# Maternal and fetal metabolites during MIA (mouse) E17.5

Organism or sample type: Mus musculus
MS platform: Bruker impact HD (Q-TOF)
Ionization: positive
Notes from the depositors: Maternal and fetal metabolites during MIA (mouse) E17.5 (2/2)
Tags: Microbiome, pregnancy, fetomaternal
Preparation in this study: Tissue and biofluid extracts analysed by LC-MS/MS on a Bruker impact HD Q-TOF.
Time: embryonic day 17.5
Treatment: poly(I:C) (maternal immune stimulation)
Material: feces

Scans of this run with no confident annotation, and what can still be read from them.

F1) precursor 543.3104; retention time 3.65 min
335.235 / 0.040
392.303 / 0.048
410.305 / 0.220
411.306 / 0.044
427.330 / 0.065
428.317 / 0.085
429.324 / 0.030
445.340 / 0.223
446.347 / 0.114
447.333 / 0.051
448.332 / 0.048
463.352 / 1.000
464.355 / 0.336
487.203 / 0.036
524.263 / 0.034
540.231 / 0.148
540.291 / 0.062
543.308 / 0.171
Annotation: Tentative composition C30H48NaO5S+.
Peak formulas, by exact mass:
- 543.308: C30H48NaO5S+ precursor
- 463.352: C30H48NaO2+ (loss of SO3)
- 446.347: C30H47NaO+•
- 445.340: C30H46NaO+ (loss of H2O4S)

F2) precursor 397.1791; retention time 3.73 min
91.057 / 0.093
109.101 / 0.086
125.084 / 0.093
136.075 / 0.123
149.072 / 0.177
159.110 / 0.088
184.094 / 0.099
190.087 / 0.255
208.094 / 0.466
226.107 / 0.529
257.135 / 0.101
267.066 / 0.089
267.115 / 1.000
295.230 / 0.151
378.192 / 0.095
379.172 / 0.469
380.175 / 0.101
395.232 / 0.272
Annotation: C19H29N2O5S+; most likely C19H28N2O5S as [M+H]+. No structure assigned. This scan alone may not settle the call.
Chance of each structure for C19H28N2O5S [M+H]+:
- CC(C)(CO)C(O)C(=O)NCCC(=O)NCCSC(=O)Cc1ccccc1 (in silico): 0.19
- other: 0.81
Peak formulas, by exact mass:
- 267.115: C13H19N2O2S+
- 267.066: C13H15O4S+
- 257.135: C17H21S+
- 226.107: C11H16NO4+
- 208.094: C11H14NO3+
- 149.072: C5H13N2OS+
- 136.075: C8H10NO+
- 109.101: C8H13+
- 91.057: C4H11S+

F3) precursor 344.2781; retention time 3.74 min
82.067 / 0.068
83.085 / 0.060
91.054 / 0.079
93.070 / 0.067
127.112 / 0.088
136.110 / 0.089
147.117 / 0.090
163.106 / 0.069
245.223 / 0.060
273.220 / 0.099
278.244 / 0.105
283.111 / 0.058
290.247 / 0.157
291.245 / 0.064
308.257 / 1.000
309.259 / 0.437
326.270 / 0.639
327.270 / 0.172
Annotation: Ion formula C19H38NO4+; adduct and structure open. This scan alone may not settle the call.

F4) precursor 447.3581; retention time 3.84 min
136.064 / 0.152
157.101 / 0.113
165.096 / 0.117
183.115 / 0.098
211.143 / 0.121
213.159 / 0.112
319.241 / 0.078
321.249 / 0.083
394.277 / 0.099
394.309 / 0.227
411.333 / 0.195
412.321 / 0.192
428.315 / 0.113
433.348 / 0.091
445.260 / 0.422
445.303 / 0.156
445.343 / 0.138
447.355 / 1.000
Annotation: Mass differences fit H2O + NH3 to 412.321. By mass alone: 157.101 C12H13+.

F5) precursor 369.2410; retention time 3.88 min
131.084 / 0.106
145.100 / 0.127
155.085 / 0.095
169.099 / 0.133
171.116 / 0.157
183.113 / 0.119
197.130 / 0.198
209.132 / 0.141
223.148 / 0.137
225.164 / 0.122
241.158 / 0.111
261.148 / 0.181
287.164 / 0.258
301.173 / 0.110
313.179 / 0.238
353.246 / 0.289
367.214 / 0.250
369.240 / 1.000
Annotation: Tentative composition C24H33O3+.

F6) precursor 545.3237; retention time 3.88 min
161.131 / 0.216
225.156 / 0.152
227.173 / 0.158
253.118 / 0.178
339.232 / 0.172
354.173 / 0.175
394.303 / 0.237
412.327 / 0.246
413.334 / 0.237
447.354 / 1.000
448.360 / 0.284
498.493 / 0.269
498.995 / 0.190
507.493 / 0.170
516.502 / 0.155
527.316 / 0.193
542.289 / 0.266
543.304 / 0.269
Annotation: C27H49N2O7S+; most likely C27H48N2O7S as [M+H]+. No structure assigned. Likely class: Steroids and steroid derivatives. This scan alone may not settle the call.
Chance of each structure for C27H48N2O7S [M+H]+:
- CC(CCC(=O)NCCCN)C1CCC2C3C(O)CC4CC(OS(=O)(=O)O)CCC4(C)C3CC(O)C12C (in silico): 0.13
- CC(CCC(=O)NCCCN)C1CCC2C3C(OS(=O)(=O)O)CC4CC(O)CCC4(C)C3CC(O)C12C (in silico): 0.03
- other: 0.84
Peak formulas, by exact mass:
- 447.354: C27H47N2O3+ (loss of H2O4S)
- 413.334: C23H45N2O4+
- 354.173: C18H28NO4S+
- 339.232: C20H35O2S+
- 253.118: C12H17N2O4+
- 227.173: C12H23N2O2+
- 161.131: C12H17+

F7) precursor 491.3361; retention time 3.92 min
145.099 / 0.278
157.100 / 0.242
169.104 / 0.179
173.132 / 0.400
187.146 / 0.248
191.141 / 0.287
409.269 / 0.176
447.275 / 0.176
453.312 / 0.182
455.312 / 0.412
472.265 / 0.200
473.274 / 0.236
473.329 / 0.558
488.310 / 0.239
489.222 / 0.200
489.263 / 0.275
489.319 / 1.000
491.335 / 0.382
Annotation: Ion formula C29H47O6+; adduct and structure open.

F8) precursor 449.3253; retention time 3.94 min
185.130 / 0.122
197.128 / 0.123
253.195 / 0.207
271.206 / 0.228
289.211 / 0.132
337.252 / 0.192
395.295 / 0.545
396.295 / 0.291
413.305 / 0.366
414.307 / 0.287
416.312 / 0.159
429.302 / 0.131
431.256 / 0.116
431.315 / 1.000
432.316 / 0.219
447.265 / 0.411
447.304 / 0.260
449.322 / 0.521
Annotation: Tentative composition C27H45O5+. This scan alone may not settle the call.

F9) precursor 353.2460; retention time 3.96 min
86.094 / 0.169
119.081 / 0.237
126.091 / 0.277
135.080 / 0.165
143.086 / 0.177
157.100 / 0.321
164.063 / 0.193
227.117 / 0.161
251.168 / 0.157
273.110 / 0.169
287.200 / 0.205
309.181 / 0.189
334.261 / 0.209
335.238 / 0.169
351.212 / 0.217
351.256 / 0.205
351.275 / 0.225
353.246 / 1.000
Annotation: Tentative composition C24H33O2+. Possibly formed in the source. Much of the strong signal is not assigned to this ion.

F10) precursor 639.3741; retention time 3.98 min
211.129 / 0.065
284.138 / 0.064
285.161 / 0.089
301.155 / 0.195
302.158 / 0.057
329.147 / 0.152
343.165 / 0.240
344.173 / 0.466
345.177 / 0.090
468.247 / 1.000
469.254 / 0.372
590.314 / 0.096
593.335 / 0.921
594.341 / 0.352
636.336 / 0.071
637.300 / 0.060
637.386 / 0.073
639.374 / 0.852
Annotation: C35H51N4O7+; most likely C35H50N4O7 as [M+H]+. No structure assigned. Likely class: Tetrapyrroles and derivatives.
Peak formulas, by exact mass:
- 639.374: C35H51N4O7+ precursor
- 469.254: C28H37O6+
- 468.247: C26H34N3O5+
- 344.173: C22H22N3O+
- 329.147: C18H21N2O4+
- 285.161: C22H21+
- 284.138: C16H18N3O2+
- 211.129: C7H19N2O5+

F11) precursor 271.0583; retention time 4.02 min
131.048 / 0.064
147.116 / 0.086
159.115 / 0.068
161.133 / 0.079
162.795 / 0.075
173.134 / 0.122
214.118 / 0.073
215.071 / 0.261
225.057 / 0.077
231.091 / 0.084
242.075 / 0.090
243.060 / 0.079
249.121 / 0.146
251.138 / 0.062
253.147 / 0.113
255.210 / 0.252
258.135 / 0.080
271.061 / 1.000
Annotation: Unknown.

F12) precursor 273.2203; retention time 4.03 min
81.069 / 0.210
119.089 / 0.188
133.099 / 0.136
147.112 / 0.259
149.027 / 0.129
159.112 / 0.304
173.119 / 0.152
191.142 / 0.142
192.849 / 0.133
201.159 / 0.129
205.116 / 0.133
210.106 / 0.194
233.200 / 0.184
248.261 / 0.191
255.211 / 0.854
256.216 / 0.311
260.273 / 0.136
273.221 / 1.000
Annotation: Ion formula C19H29O+; adduct and structure open.

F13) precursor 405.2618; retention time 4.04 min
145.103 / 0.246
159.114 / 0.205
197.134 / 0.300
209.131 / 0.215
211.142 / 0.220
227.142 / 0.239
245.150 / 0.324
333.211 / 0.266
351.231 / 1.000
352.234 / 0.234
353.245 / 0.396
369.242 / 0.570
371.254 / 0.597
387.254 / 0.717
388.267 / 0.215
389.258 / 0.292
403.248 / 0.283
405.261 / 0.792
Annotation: C24H37O5+; most likely C24H36O5 as [M+H]+. No structure assigned.

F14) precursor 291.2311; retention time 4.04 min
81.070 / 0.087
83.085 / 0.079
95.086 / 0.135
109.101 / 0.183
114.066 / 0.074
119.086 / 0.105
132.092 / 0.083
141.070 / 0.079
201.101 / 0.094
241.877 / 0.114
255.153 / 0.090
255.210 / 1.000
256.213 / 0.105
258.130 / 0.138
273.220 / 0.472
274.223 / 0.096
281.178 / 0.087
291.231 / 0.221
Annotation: [M+H]+ of C19H30O2; best candidate, uncertain: androst-5-en-3beta,17beta-diol, CC12CCC(O)CC1=CCC1C2CCC2(C)C(O)CCC12.
Chance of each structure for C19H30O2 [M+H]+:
- androst-5-en-3beta,17beta-diol, CC12CCC(O)CC1=CCC1C2CCC2(C)C(O)CCC12: 0.57
- CC1C=C2CC(O)CCC2C2CCC3(C)C(O)CCC3C12: 0.06
- CC12CCC(O)CC1CCC1C2=CCC2(C)C(O)CCC12 (in silico): 0.03
- other: 0.34
Peak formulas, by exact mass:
- 291.231: C19H31O2+ precursor
- 273.220: C19H29O+ (loss of H2O)
- 255.210: C19H27+ (loss of 2 H2O)
- 119.086: C9H11+
- 109.101: C8H13+
- 95.086: C7H11+
- 83.085: C6H11+
- 81.070: C6H9+

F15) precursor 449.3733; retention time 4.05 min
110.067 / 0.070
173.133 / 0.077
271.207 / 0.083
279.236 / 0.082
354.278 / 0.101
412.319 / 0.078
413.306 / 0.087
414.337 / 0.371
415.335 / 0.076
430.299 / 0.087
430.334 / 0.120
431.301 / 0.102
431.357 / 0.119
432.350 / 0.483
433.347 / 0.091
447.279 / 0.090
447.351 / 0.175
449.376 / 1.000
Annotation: Mass differences fit H2O + NH3 to 414.337.

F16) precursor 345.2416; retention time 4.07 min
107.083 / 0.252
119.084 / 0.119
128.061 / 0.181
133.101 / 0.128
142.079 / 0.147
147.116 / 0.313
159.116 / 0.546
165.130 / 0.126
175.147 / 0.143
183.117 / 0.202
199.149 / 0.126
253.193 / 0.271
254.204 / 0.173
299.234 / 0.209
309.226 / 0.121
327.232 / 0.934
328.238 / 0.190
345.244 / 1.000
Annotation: Mass differences fit H2O to 327.232, CH2O2 to 299.234. Formula candidates: C22H33O3+ 0.94. Assuming C22H33O3+: peaks explained: 327.232 C22H31O2+, 299.234 C21H31O+, 253.193 C19H25+, 175.147 C13H19+, 159.116 C12H15+, 147.116 C11H15+, 133.101 C10H13+, 119.084 C9H11+.

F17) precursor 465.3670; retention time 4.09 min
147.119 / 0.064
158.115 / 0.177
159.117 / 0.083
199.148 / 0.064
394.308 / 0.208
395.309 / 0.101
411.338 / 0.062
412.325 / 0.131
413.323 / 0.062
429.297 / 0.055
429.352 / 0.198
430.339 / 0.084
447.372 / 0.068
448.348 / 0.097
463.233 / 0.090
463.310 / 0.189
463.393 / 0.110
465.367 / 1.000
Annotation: [M+H]+ of C27H48N2O4; a weak lead is 1,3-diaminopropane-CA, CC(CCC(=O)NCCCN)C1CCC2C3C(O)CC4CC(O)CCC4(C)C3CC(O)C12C or something close to it.

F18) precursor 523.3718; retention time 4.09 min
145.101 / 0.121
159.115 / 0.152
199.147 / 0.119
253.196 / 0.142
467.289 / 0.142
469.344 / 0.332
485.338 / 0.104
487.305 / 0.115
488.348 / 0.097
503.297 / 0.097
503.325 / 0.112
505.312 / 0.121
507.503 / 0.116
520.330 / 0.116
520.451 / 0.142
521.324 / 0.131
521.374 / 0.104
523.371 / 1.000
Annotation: By mass alone: 145.101 C11H13+.

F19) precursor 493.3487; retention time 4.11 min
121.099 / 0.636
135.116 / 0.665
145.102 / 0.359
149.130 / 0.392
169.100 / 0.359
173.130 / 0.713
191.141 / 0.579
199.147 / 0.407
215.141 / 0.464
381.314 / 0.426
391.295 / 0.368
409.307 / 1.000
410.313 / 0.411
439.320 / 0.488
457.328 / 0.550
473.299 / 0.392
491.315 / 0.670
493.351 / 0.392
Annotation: Mass differences fit 2 H2O to 457.328. By mass alone: 169.100 C13H13+, 135.116 C10H15+.

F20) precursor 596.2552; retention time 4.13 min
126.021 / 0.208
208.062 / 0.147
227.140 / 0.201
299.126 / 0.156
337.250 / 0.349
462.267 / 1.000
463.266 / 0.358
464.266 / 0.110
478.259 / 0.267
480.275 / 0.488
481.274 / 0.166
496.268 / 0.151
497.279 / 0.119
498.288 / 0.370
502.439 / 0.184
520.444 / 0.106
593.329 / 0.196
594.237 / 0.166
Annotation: [M+H]+ of C26H45NO10S2; a weak lead is 3-Sulfocholyltaurine, CC(CCC(=O)NCCS(=O)(=O)O)C1CCC2C3C(O)CC4CC(OS(=O)(=O)O)CCC4(C)C3CC(O)C12C or something close to it. Likely class: Steroids and steroid derivatives.
Chance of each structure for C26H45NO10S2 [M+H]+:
- 3-Sulfocholyltaurine, CC(CCC(=O)NCCS(=O)(=O)O)C1CCC2C3C(O)CC4CC(OS(=O)(=O)O)CCC4(C)C3CC(O)C12C: 0.31
- CC(CCC(=O)NCCS(=O)(=O)O)C1CCC2C3C(OS(=O)(=O)O)CC4CC(O)CCC4(C)C3CC(O)C12C: 0.07
- CC(CCC(=O)NCCS(=O)(=O)O)C1CCC2C3C(OS(=O)(=O)O)C(O)C4CC(O)CCC4(C)C3CCC12C: 0.03
- other: 0.59
Peak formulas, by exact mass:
- 498.288: C26H44NO6S+ (loss of H2O4S)
- 497.279: C26H43NO6S+•
- 481.274: C26H41O8+
- 480.275: C22H42NO10+
- 478.259: C22H40NO10+
- 464.266: C22H42NO7S+
- 337.250: C24H33O+
- 299.126: C18H19O4+
- 227.140: C16H19O+
- 208.062: C7H14NO4S+
- 126.021: C2H8NO3S+

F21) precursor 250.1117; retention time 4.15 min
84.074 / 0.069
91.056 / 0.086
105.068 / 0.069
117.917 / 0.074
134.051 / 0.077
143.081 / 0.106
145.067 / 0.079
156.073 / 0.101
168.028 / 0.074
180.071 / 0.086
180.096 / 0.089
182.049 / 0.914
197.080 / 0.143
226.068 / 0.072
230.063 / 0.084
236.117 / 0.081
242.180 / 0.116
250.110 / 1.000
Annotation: Mass differences fit C5H8 to 182.049.

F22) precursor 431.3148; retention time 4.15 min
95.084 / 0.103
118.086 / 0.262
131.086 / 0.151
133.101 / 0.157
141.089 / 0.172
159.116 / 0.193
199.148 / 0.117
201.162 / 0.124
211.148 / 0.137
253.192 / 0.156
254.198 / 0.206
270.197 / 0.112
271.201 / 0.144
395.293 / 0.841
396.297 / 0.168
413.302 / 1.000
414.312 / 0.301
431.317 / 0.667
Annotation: Mass differences fit H2O to 413.302, 2 H2O to 395.293. By mass alone: 159.116 C12H15+, 133.101 C10H13+, 118.086 C5H12NO2+.

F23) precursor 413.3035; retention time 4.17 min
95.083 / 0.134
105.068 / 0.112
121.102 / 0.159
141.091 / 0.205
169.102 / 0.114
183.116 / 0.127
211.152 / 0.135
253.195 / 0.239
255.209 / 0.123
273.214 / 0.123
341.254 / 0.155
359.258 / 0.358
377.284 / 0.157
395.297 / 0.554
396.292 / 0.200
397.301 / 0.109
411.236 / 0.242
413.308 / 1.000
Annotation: Mass differences fit 2 H2O to 377.284. By mass alone: 141.091 C8H13O2+.

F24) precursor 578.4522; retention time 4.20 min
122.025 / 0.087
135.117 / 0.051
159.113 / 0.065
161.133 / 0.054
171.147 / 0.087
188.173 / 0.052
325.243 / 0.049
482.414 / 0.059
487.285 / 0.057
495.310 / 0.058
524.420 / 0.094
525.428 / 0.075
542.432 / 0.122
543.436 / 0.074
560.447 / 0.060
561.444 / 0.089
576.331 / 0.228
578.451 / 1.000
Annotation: Tentative composition C33H60N3O5+. This scan alone may not settle the call.

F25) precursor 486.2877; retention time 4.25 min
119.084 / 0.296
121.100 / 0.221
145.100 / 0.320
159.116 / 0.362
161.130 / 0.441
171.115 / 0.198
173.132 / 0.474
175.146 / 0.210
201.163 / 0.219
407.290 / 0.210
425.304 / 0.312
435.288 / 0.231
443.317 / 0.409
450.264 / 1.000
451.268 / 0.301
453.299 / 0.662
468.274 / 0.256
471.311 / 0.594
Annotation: Tentative composition C25H44NO6S+.
